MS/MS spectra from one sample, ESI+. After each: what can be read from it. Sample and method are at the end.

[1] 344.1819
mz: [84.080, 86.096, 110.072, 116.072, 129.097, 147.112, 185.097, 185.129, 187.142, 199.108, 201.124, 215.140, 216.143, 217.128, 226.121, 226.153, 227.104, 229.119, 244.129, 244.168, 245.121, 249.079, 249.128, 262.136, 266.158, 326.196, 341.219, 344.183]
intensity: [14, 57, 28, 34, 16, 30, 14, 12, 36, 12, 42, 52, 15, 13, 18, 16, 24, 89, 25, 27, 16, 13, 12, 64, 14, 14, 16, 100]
ion: ["C5H10N+", "C5H12N+", "C5H8N3+", "C5H10NO2+", null, "C6H15N2O2+", "C13H13O+", "C9H17N2O2+", "C9H19N2O2+", "C9H15N2O3+", "C9H17N2O3+", "C10H19N2O3+", null, null, "C10H16N3O3+", "C11H20N3O2+", "C10H15N2O4+", "C10H17N2O4+", "C10H18N3O4+", "C11H22N3O3+", null, null, null, null, "C11H24NO6+ (loss of C4H2N2)", null, null, "C15H26N3O6+ (precursor)"]
Annotation: Ion C15H26N3O6+, likely [M+H]+ of C15H25N3O6; structure open. This scan alone may not settle the call. Confidence 0.77. RT = 94 s

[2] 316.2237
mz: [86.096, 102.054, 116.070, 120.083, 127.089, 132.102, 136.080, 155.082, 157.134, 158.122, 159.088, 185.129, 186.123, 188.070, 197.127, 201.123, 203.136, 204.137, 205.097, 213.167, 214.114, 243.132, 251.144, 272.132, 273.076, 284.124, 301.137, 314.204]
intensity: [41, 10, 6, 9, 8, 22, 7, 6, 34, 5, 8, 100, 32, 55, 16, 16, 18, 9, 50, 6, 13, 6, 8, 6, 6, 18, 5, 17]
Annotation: Small ions: 116.070 C5H10NO2+, 102.054 C4H8NO2+, 86.096 C5H12N+. RT = 150 s

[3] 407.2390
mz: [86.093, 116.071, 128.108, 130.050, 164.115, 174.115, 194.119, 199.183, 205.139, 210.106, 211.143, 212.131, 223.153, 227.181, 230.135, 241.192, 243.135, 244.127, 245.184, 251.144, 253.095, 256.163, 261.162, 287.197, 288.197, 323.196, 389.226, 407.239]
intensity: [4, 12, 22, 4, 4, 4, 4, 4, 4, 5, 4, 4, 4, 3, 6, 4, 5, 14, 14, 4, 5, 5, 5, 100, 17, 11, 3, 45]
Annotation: Mass differences fit C6H10O5 to 245.184. Small ions: 116.071 C5H10NO2+. RT = 180 s

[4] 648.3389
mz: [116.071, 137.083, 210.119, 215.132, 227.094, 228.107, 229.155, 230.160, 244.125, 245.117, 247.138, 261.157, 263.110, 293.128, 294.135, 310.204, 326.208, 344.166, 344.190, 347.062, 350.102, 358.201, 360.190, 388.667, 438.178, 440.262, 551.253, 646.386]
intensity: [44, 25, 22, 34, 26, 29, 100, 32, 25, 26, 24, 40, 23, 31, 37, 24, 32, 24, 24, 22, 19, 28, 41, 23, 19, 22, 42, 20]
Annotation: Small ions: 116.071 C5H10NO2+. RT = 248 s

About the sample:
Mass spectrometer: maXis
Medium: Tryptic Soy Broth
Material: bacterial culture supernatant extract
Extract: methanol
Run type: medium control
Setting: healthy human skin isolate
Study: Staphylococcus healthy skin isolates
